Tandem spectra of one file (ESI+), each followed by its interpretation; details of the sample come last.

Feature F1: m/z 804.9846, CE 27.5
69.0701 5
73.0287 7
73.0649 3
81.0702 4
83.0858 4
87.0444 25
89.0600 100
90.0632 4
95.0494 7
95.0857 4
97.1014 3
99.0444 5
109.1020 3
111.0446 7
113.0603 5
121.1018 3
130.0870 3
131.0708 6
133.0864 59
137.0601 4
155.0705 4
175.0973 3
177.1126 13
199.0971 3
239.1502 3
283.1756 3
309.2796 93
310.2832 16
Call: Fragments with one fitting formula: 89.0600 C4H9O2+, 87.0444 C4H7O2+, 73.0287 C3H5O2+. Commonly read as 89.0600 (polyethylene glycol unit), though other structures fit. The spectrum may be mixed. Retention time: 217 s.

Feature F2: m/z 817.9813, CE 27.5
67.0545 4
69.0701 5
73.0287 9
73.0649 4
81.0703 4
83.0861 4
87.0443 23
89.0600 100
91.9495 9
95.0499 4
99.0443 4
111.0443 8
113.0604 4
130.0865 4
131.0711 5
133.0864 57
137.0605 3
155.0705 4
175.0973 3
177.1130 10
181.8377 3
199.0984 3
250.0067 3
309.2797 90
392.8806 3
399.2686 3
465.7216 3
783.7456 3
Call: Fragments with one fitting formula: 89.0600 C4H9O2+, 87.0443 C4H7O2+, 73.0287 C3H5O2+. Commonly read as 89.0600 (polyethylene glycol unit), though other structures fit. The spectrum may be mixed. Retention time: 217 s.

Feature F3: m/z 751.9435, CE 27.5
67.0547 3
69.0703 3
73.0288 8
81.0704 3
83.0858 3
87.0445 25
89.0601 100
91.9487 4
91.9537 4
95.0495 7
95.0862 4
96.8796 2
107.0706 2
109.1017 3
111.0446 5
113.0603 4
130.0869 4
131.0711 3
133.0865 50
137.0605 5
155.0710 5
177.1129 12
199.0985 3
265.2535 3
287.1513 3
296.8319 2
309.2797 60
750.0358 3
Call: Fragments with one fitting formula: 89.0601 C4H9O2+, 87.0445 C4H7O2+, 73.0288 C3H5O2+. Commonly read as 89.0601 (polyethylene glycol unit), though other structures fit. The spectrum may be mixed. Retention time: 219 s.

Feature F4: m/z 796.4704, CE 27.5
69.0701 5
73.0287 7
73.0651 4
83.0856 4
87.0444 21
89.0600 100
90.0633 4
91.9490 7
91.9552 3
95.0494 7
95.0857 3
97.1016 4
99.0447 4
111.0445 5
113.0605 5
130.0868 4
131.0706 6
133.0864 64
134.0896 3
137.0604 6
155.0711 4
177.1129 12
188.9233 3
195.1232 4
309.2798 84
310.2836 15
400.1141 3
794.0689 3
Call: Fragments with one fitting formula: 89.0600 C4H9O2+, 87.0444 C4H7O2+, 73.0287 C3H5O2+, 69.0701 C5H9+. Commonly read as 89.0600 (polyethylene glycol unit), though other structures fit. The spectrum may be mixed. Retention time: 219 s.

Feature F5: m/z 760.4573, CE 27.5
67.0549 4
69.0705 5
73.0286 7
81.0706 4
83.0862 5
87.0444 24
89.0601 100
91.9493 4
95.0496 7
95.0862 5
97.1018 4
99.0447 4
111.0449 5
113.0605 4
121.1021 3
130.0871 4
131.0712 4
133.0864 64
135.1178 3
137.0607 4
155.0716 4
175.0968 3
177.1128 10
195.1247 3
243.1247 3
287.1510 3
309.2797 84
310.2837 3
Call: Fragments with one fitting formula: 95.0862 C7H11+, 89.0601 C4H9O2+, 87.0444 C4H7O2+, 83.0862 C6H11+, 73.0286 C3H5O2+, 69.0705 C5H9+. Commonly read as 89.0601 (polyethylene glycol unit), though other structures fit. The spectrum may be mixed. Retention time: 219 s.

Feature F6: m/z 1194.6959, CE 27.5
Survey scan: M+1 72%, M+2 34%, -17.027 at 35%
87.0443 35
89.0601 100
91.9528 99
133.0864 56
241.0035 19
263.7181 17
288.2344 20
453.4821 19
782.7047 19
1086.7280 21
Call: Fragments with one fitting formula: 89.0601 C4H9O2+, 87.0443 C4H7O2+. Commonly read as 89.0601 (polyethylene glycol unit), though other structures fit. Retention time: 220 s.

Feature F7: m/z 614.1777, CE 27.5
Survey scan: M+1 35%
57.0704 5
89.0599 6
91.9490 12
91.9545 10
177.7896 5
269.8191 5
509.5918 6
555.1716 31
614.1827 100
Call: Fragments with one fitting formula: 89.0599 C4H9O2+, 57.0704 C4H9+. Commonly read as 89.0599 (polyethylene glycol unit), though other structures fit. Retention time: 224 s.

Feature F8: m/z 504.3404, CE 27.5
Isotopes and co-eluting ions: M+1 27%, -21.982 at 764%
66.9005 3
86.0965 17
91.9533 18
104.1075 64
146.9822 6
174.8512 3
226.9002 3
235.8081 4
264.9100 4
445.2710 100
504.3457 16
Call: Tentatively the lipid LPC O-16:0 (C24H52NO6P, [M+Na]+). Retention time: 224 s.
Peak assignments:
- m/z 504.3457 precursor
- m/z 445.2710 C21H43NaO6P+ (C3H9N lost)
- m/z 146.9822 C2H5NaO4P+
- m/z 104.1075 C5H14NO+
- m/z 86.0965 C5H12N+

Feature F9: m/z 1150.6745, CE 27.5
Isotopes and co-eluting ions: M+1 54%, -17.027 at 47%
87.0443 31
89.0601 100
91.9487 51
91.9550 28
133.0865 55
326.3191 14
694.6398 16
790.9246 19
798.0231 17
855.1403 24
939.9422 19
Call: Fragments with one fitting formula: 89.0601 C4H9O2+, 87.0443 C4H7O2+. Commonly read as 89.0601 (polyethylene glycol unit), though other structures fit. Retention time: 224 s.

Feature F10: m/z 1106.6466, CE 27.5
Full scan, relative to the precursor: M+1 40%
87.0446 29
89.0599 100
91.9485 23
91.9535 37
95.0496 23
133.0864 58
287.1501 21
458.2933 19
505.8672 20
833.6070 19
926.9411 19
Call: Fragments with one fitting formula: 89.0599 C4H9O2+, 87.0446 C4H7O2+. Commonly read as 89.0599 (polyethylene glycol unit), though other structures fit. Retention time: 224 s.

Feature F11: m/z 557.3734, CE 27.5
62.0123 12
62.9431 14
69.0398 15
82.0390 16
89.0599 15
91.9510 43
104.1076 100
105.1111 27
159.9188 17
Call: Fragments with one fitting formula: 104.1076 C5H14NO+, 89.0599 C4H9O2+, 82.0390 C3H4N3+. Commonly read as 104.1076 (choline), though other structures fit. The spectrum may be mixed. Retention time: 224 s.

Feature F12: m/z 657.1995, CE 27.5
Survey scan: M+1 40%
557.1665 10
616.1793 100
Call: No confident match or formula. Retention time: 226 s.

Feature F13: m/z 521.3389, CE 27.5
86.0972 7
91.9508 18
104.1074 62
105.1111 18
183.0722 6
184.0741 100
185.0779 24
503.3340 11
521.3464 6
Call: Tentatively the lipid LPC 18:2 (C26H50NO7P, [M+H]+). What was isolated is the M+1 isotope of that ion. Retention time: 226 s.

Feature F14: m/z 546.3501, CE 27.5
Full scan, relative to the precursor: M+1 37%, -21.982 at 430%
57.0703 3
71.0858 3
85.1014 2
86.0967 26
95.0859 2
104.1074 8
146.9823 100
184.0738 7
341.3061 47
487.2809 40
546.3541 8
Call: Ion C26H54NNaO7P+, likely [M+Na]+ of C26H54NO7P; structure open. Likely class: Glycerophospholipids. Retention time: 228 s.
Peak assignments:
- m/z 546.3541 precursor
- m/z 487.2809 C23H45NaO7P+ (C3H9N lost)
- m/z 341.3061 C21H41O3+
- m/z 146.9823 C2H5NaO4P+
- m/z 104.1074 C5H14NO+
- m/z 86.0967 C5H12N+

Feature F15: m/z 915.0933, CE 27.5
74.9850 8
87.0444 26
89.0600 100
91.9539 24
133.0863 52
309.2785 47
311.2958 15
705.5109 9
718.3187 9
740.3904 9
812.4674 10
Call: Fragments with one fitting formula: 89.0600 C4H9O2+, 87.0444 C4H7O2+. Commonly read as 89.0600 (polyethylene glycol unit), though other structures fit. The spectrum may be mixed. Retention time: 228 s.

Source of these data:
Acquired on: Thermo Q Exactive Orbitrap
Run type: pooled QC
Run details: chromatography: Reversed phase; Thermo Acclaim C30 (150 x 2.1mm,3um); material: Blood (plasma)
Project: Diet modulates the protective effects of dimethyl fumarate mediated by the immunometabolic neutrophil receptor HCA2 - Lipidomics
